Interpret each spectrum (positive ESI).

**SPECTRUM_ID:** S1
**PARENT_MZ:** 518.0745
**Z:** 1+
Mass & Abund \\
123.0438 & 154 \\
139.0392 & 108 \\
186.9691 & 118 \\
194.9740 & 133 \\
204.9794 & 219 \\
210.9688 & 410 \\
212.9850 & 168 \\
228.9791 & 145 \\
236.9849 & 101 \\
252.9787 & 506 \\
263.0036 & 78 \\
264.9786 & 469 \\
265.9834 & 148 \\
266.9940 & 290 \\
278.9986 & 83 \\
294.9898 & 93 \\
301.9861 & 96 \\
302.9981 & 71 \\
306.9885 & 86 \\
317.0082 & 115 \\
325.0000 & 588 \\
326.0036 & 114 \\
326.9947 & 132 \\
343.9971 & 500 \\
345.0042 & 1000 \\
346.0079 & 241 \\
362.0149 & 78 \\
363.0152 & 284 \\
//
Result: Tentative formulas, best first: C23H20NO11S+, score 0.11. Elutes at 1.1 min.

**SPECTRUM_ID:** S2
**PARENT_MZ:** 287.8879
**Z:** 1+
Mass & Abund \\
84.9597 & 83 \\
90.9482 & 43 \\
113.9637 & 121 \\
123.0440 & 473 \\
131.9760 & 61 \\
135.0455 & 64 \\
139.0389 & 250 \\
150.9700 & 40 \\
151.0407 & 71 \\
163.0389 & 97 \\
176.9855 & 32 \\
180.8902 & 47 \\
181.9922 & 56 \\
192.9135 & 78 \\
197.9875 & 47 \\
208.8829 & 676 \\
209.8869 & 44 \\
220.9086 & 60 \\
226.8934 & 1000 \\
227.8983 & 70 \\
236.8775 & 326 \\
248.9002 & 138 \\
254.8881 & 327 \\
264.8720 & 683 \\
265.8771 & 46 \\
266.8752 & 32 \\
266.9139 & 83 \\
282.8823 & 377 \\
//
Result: Likely inorganic or metal-containing ion. Elutes at 1.1 min.

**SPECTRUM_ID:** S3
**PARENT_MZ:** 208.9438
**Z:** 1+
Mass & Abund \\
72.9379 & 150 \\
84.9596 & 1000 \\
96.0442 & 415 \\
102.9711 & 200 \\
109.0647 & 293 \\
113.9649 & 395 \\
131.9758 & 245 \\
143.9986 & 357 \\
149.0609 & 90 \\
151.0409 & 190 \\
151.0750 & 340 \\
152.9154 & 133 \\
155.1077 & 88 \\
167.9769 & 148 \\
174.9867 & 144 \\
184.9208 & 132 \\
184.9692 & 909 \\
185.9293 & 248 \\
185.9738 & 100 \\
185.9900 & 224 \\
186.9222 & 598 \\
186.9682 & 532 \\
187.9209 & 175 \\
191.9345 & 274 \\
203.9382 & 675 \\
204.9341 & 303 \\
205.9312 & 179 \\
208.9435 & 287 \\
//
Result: Likely inorganic or metal-containing ion. Elutes at 1.1 min.

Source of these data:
Sample origin: Homo sapiens
Mass spectrometer: Q Exactive
Preparation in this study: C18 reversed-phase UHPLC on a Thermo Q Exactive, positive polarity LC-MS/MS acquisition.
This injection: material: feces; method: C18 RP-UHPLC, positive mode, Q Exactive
Study: ONR HumanStudy
Tags: Sleep
